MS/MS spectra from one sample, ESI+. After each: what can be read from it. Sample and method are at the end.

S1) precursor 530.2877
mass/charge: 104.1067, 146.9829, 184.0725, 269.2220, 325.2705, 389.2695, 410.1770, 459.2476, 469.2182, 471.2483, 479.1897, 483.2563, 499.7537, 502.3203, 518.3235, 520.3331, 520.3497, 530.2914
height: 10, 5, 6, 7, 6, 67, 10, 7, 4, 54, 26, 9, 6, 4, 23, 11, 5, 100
annotation: C5H14NO+, -, C5H15NO4P+, -, -, C24H37O4+, -, C23H40O7P+ (C3H5NO lost), -, C24H40O7P+ (C2H5NO lost), -, -, -, -, -, -, -, C26H45NO8P+ (precursor)
Result: Ion formula probably C26H45NO8P+. Class: Glycerophospholipids. RT 1.4 min.

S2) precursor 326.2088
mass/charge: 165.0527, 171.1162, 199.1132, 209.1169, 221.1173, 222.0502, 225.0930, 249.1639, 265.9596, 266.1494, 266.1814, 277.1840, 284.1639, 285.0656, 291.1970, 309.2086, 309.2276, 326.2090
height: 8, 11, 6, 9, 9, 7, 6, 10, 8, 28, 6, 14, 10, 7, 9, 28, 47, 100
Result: Formula: undetermined. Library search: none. RT 1.0 min.

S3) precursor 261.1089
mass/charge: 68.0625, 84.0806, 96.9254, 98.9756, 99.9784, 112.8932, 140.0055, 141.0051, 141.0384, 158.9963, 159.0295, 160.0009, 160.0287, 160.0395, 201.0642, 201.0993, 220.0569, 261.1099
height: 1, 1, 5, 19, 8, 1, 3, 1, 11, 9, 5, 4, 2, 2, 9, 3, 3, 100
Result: The ion is C13H18NaO4+. This ion alone may not settle the call. RT 0.5 min.

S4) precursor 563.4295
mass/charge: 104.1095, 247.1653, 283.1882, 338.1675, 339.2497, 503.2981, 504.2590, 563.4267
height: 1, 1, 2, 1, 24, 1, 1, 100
annotation: -, -, C14H28NaO4+, -, C18H36NaO4+, -, -, C32H60NaO6+ (precursor)
Result: Ion formula probably C32H60NaO6+. RT 1.8 min.

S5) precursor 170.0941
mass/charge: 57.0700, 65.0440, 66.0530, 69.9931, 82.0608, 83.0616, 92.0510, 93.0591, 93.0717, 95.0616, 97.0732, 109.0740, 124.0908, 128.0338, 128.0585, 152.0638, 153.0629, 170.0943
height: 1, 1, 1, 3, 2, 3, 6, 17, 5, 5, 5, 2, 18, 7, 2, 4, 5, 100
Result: Mass differences fit C2H5NO2 to 95.0616. Low-mass fragments fit 57.0700 C4H9+. Formula: undetermined. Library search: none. RT 0.9 min.

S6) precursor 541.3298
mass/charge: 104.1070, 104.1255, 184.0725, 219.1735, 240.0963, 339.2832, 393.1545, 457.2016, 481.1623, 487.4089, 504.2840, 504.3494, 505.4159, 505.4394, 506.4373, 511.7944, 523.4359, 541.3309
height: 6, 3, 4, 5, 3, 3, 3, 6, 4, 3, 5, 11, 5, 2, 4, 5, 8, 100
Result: Low-mass fragments fit 104.1070 C5H14NO+. Possible markers: 104.1070 (choline). Formula: undetermined. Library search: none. RT 1.8 min.

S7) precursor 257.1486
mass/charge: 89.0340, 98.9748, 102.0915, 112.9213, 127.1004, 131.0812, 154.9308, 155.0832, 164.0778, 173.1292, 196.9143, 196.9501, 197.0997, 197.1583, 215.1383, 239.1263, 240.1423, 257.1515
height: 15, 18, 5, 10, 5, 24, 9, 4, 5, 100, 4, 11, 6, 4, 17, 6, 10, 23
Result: Mass differences fit C2H2O to 215.1383. Low-mass fragments fit 131.0812 C5H11N2O2+. Tentative formulas, best first: C12H21N2O4+ 0.22. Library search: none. RT 1.1 min.

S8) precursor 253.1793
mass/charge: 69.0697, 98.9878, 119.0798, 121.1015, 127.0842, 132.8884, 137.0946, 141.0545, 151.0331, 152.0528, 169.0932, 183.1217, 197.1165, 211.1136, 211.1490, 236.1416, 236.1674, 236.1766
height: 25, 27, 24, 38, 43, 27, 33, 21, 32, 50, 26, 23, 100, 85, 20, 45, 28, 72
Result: Mass differences fit C4H8 to 197.1165. Low-mass fragments fit 121.1015 C9H13+, 69.0697 C5H9+. Formula: undetermined. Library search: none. RT 0.8 min.

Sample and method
Species: Homo sapiens
Material: plasma
Title: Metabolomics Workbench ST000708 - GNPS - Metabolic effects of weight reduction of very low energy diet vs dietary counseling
